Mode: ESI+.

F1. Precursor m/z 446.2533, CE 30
abundant, > 25 % | 119.0853 [C9H11+]; 135.0802 [C9H11O+]
less abundant, 5–25 % | 113.0597 [C6H9O2+]; 129.0546 [C6H9O3+]
low abundance, ≤ 5 % | 69.0336; 88.1118; 107.0853; 111.0443; 133.0651; 147.0659; 281.1381; 354.9425
-> Ion C25H36NO6+, likely [M+NH4]+ of C25H32O6; structure open. tR 76 s.
Ranked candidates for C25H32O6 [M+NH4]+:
- Cc1ccc(C2OC(C(O)CO)C3OC(c4ccc(C)c(C)c4)OC(C)C3O2)cc1C: 0.13
- Cc1ccc(C2OC3COC(c4ccc(C(C)C)cc4)OC3C(C(O)CO)O2)cc1C: 0.09
- Cc1ccc(C2OCC3OC(c4ccc(C(C)C)cc4)OC(C(O)CO)C3O2)cc1C: 0.05
- something else: 0.73

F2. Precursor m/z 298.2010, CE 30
abundant, > 25 % | 84.0807 [C5H10N+]; 216.1222 [C10H18NO4+ (C6H10 lost)]
less abundant, 5–25 % | 101.1225; 113.8411; 123.1165 [C9H15+]; 267.8778
-> Tentative composition C16H28NO4+. tR 76 s.

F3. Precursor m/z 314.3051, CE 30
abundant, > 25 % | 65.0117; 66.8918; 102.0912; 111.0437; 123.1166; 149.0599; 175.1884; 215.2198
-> The ion is C19H40NO2+. A better scan would help confirm this. tR 76 s.

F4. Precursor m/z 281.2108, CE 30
abundant, > 25 % | 135.0801 [C9H11O+]
less abundant, 5–25 % | 57.0334 [C3H5O+]; 61.0284 [C2H5O2+]; 69.0334 [C4H5O+]; 83.0489 [C5H7O+]; 85.0282 [C4H5O2+]; 91.0385 [C3H7O3+]; 107.0852 [C8H11+]; 111.0437 [C6H7O2+]; 119.0855 [C9H11+]; 129.0541 [C6H9O3+]; 147.0652
low abundance, ≤ 5 % | 81.0337; 87.0436; 99.0437; 104.9921; 113.0596; 133.0654; 136.0839
-> Tentative composition C17H29O3+. The spectrum may be mixed. tR 76 s.
Ranked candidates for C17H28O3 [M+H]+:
- Dihydropanaxacol, CCCCCCCC(O)C(O)CC#CC#CC(O)CC: 0.12
- something else: 0.88

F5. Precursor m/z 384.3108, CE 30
abundant, > 25 % | 88.1121 [C5H14N+]; 102.1276 [C6H16N+]; 119.0856 [C9H11+]; 148.9696; 188.8213; 346.6937
-> Tentative composition C22H42NO4+. A better scan would help confirm this. tR 76 s.

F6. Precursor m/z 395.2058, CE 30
abundant, > 25 % | 55.0177 [C3H3O+]; 81.0699 [C6H9+]; 225.1115 [C12H17O4+]
less abundant, 5–25 % | 55.0545 [C4H7+]; 83.0856 [C6H11+]; 95.0853 [C7H11+]; 99.0806 [C6H11O+]; 101.1148; 155.1058 [C9H15O2+]; 195.1233 [C8H19O5+]; 341.2012
-> Tentative composition C21H31O7+. tR 76 s.

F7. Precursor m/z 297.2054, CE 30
abundant, > 25 % | 97.1010 [C7H13+]; 109.1008 [C8H13+]; 123.0800 [C8H11O+]; 133.0644 [C9H9O+]; 279.2330
less abundant, 5–25 % | 133.0898
-> Tentative composition C17H29O4+. A better scan would help confirm this. The spectrum may be mixed. tR 76 s.
Ranked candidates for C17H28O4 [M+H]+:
- 10-Deoxymethynolide, CCC1OC(=O)C(C)C(O)C(C)CC(C)C(=O)C=CC1C: 0.11
- something else: 0.89

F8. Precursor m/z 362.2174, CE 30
abundant, > 25 % | 97.0641 [C6H9O+]; 99.0438 [C5H7O2+]; 139.1072; 184.1683 [C11H22NO+]
-> Tentative composition C17H32NO7+. A better scan would help confirm this. tR 77 s.

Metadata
Organism or sample type: Caenorhabditis elegans
Mass spectrometer: Thermo Orbitrap ID-X Tribrid
Study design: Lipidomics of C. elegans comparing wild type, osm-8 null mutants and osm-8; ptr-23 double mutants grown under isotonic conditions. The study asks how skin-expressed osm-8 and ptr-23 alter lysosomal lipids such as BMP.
Run details: method: positive mode lipidomics, C18; material: whole worms (day 1 adults); time: day 1 adult; genotype: osm-8(dr170) mutant; medium: NGM plates with OP50, 51 mM NaCl
Dataset: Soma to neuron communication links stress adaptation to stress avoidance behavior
